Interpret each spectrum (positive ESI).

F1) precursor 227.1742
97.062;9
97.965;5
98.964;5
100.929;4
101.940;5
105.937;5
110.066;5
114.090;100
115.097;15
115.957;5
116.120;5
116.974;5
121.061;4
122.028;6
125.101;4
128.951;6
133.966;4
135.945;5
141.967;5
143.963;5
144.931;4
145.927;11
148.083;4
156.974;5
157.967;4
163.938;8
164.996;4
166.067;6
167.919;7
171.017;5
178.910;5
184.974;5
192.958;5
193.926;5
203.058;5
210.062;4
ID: Best ion formula, uncertain: C12H23N2O2+. Confidence 0.54. RT = 1.5 min.
Peak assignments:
- m/z 114.090 C6H12NO+ loss of C6H11NO

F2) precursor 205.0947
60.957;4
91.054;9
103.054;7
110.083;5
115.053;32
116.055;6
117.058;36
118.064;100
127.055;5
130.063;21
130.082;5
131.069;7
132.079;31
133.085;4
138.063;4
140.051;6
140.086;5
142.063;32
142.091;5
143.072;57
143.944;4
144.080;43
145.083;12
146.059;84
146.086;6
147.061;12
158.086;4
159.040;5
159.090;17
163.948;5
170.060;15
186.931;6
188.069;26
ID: [M+H]+ of C11H12N2O2, probably Tryptophan, NC(Cc1c[nH]c2ccccc12)C(=O)O. Class: Indoles and derivatives. Confidence 0.70. RT = 0.8 min.
Chance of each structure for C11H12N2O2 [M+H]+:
- Tryptophan, NC(Cc1c[nH]c2ccccc12)C(=O)O: 70%
- something else: 30%
Peak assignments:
- m/z 91.054 C7H7+ loss of C4H6N2O2
- m/z 103.054 C8H7+ loss of C3H6N2O2
- m/z 115.053 C9H7+ loss of C2H6N2O2
- m/z 118.064 C8H8N+ loss of C3H5NO2
- m/z 132.079 C9H10N+ loss of C2H3NO2
- m/z 144.080 C10H10N+ loss of CH3NO2
- m/z 146.059 C9H8NO+ loss of C2H5NO
- m/z 159.090 C10H11N2+ tryptophan immonium
- m/z 170.060 C11H8NO+ loss of H2O + NH3
- m/z 188.069 C11H10NO2+ loss of NH3

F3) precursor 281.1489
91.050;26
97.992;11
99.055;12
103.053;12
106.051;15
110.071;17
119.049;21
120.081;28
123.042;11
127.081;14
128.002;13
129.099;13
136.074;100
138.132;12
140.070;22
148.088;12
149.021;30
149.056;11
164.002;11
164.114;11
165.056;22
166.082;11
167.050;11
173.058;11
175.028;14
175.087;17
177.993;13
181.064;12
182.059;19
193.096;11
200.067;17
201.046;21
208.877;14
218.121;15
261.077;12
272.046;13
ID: Best ion formula, uncertain: C14H21N2O4+. This spectrum alone may not be enough to confirm it. Confidence 0.70. RT = 0.7 min.
Peak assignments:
- m/z 91.050 C2H7N2O2+ loss of C12H14O2
- m/z 99.055 C4H7N2O+ loss of C10H14O3
- m/z 103.053 C8H7+ loss of C6H14N2O4
- m/z 119.049 C8H7O+ loss of C6H14N2O3
- m/z 120.081 C8H10N+ loss of C6H11NO4
- m/z 136.074 C8H10NO+ loss of C6H11NO3
- m/z 140.070 C7H10NO2+ loss of C7H11NO2
- m/z 149.021 C8H5O3+ loss of C6H16N2O
- m/z 149.056 C4H9N2O4+ loss of C10H12
- m/z 173.058 C11H9O2+ loss of C3H12N2O2
- m/z 175.087 C10H11N2O+ loss of C4H10O3
- m/z 181.064 C13H9O+ loss of CH12N2O3
- m/z 182.059 C12H8NO+ loss of C2H13NO3
- m/z 193.096 C10H13N2O2+ loss of C4H8O2

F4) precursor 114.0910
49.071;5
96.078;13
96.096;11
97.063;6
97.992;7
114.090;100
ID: Best ion formula, uncertain: C6H12NO+. A better scan would help confirm this. RT = 0.9 min

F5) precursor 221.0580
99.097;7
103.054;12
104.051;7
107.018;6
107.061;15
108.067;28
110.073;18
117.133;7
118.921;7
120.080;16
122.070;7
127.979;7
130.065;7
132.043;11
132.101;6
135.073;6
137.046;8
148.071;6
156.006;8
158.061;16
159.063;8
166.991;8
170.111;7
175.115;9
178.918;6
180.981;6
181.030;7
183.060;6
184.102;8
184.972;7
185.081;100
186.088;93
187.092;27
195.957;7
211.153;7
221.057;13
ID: Likely formula C10H9ClN4 ([M+H]+, ion C10H10ClN4+). Confidence 0.80. RT = 0.5 min.
Chance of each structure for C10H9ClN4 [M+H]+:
- Cc1cc2cc3n(c2nn1)N=C(Cl)CC3: 16%
- something else: 84%
Peak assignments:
- m/z 103.054 C8H7+ loss of C2H3ClN4
- m/z 107.061 C6H7N2+ loss of C4H3ClN2
- m/z 120.080 C8H10N+ loss of C2ClN3
- m/z 122.070 C6H8N3+ loss of C4H2ClN
- m/z 130.065 C9H8N+ loss of CH2ClN3
- m/z 185.081 C10H9N4+ loss of HCl
- m/z 221.057 C10H10ClN4+ (precursor)

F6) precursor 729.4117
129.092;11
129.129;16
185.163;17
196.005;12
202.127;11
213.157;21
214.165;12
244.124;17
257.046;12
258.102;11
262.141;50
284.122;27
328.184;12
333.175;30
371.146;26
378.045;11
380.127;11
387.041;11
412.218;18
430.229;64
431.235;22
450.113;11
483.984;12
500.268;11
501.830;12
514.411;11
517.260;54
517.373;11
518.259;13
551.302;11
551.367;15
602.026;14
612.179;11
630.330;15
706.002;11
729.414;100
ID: Likely formula C32H56N8O11 ([M+H]+, ion C32H57N8O11+). A better scan would help confirm this. Confidence 0.71. RT = 1.1 min.
Chance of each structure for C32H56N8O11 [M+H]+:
- CC(C)CC(NC(=O)C(N)C(C)C)C(=O)NC(CO)C(=O)N1CCCC1C(=O)NC(C)C(=O)NC(CC(=O)O)C(=O)NC(CCCCN)C(=O)O: 30%
- something else: 70%
Peak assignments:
- m/z 185.163 C10H21N2O+
- m/z 214.165 C9H20N5O+
- m/z 244.124 C5H18N5O6+
- m/z 518.259 C24H40NO11+
- m/z 630.330 C28H48N5O11+ loss of C4H9N3
- m/z 729.414 C32H57N8O11+ (precursor)

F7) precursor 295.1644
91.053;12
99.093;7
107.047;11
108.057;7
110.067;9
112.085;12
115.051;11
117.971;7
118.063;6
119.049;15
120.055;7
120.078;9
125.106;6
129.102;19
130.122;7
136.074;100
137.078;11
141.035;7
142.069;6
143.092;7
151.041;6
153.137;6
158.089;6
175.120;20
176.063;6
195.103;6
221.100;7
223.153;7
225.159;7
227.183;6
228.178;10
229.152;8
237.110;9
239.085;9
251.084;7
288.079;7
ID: Likely formula C15H22N2O4 ([M+H]+, ion C15H23N2O4+). Class: Carboxylic acids and derivatives. Confidence 0.80. RT = 2.2 min.
Peak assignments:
- m/z 91.053 C7H7+
- m/z 107.047 C7H7O+ loss of C8H16N2O3
- m/z 119.049 C8H7O+ loss of C7H16N2O3
- m/z 125.106 C7H13N2+ loss of C8H10O4
- m/z 129.102 C6H13N2O+ loss of C9H10O3
- m/z 130.122 C7H16NO+ loss of C8H7NO3
- m/z 136.074 C8H10NO+ loss of C7H13NO3
- m/z 153.137 C9H17N2+ loss of C6H6O4
- m/z 175.120 C11H15N2+ loss of C4H8O4
- m/z 225.159 C12H21N2O2+ loss of C3H2O2
- m/z 229.152 C11H21N2O3+ loss of C4H2O
- m/z 237.110 C13H17O4+ loss of C2H6N2

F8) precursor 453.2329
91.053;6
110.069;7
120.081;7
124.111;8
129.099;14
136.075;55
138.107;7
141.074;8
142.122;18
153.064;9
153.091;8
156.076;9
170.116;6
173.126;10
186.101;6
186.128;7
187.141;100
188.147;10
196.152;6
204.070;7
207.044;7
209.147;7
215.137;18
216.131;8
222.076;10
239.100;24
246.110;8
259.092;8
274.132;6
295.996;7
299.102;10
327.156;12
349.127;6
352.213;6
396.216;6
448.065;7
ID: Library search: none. Formula: undetermined. Fragments with one fitting formula: 124.111 C8H14N+, 120.081 C8H10N+. RT = 2.2 min

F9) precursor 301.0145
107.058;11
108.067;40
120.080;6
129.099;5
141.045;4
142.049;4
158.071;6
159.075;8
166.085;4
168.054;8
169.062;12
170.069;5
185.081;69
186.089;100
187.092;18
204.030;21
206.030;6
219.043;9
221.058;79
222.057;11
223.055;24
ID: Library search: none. Tentative formulas, best first: C10H10ClN4O3S+ (score 0.10, explains 69%). Mass differences fit SO3 to 221.058. RT = 0.6 min

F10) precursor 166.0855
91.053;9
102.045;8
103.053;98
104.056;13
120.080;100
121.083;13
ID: [M+H]+ of C9H11NO2; best candidate, uncertain: Phenylalanine, NC(Cc1ccccc1)C(=O)O. Confidence 0.67. RT = 0.5 min.
Chance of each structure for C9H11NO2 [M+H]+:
- Phenylalanine, NC(Cc1ccccc1)C(=O)O: 67%
- something else: 33%
Peak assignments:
- m/z 91.053 C7H7+ loss of C2H5NO2
- m/z 103.053 C8H7+ loss of CH5NO2
- m/z 120.080 C8H10N+ loss of CH2O2

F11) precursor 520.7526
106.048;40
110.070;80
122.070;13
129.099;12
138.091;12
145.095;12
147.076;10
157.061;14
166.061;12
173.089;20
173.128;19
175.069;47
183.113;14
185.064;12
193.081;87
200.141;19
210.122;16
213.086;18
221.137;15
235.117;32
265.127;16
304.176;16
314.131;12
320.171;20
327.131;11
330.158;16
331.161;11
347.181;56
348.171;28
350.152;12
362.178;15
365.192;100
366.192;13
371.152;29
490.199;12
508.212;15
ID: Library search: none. Formula: undetermined. Fragments with one fitting formula: 145.095 C6H13N2O2+, 138.091 C8H12NO+. RT = 2.2 min

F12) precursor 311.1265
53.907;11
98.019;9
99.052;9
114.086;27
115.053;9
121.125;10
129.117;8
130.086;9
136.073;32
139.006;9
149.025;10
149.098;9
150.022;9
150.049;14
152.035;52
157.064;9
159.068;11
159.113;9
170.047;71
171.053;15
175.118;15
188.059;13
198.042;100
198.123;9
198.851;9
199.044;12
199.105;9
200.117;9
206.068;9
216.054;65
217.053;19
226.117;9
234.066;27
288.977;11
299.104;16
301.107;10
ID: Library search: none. Tentative formulas, best first: C11H23N2O6S+ (score 0.15, explains 73%). Fragments with one fitting formula: 115.053 C9H7+. RT = 0.9 min

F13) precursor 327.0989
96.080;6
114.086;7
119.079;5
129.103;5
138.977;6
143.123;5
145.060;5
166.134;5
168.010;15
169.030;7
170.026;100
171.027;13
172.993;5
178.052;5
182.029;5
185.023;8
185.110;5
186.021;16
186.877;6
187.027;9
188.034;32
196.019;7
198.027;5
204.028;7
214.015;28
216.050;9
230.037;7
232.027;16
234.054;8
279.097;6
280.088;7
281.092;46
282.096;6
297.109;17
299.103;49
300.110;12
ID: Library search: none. Tentative formulas, best first: C14H19N2O5S+ (score 0.23, explains 88%). Mass differences fit CO to 299.103, CH2O2 to 281.092. RT = 1.0 min

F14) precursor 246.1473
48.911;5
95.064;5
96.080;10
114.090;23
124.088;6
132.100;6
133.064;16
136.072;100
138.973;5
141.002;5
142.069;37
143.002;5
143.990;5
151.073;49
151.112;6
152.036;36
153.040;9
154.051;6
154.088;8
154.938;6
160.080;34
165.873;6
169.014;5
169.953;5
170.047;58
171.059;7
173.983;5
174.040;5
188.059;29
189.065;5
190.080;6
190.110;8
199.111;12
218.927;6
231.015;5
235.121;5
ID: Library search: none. Formula: undetermined. Fragments with one fitting formula: 151.112 C10H15O+, 96.080 C6H10N+. RT = 1.0 min

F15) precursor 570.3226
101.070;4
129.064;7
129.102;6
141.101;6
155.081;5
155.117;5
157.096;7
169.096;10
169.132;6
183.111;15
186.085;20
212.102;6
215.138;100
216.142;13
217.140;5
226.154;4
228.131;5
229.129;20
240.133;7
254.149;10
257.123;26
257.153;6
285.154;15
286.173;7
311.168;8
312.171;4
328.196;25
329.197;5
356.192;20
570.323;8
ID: Likely formula C25H43N7O8 ([M+H]+, ion C25H44N7O8+). Confidence 0.73. RT = 2.3 min.
Peak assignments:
- m/z 101.070 C4H9N2O+
- m/z 129.102 C6H13N2O+
- m/z 141.101 C7H13N2O+
- m/z 155.081 C7H11N2O2+
- m/z 155.117 C8H15N2O+
- m/z 157.096 C7H13N2O2+
- m/z 169.096 C8H13N2O2+
- m/z 183.111 C9H15N2O2+
- m/z 186.085 C7H12N3O3+
- m/z 212.102 C9H14N3O3+
- m/z 215.138 C10H19N2O3+
- m/z 226.154 C11H20N3O2+
- m/z 228.131 C5H18N5O5+
- m/z 229.129 C9H17N4O3+
- m/z 240.133 C11H18N3O3+
- m/z 254.149 C12H20N3O3+
- m/z 286.173 C13H24N3O4+
- m/z 356.192 C15H26N5O5+
- m/z 570.323 C25H44N7O8+ (precursor)

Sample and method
Sample origin: Homo sapiens
MS platform: maXis
Method: organic extract, maXis
Material: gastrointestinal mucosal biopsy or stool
Title: Human dataset
Keywords: Human, Gastrointestinal tract
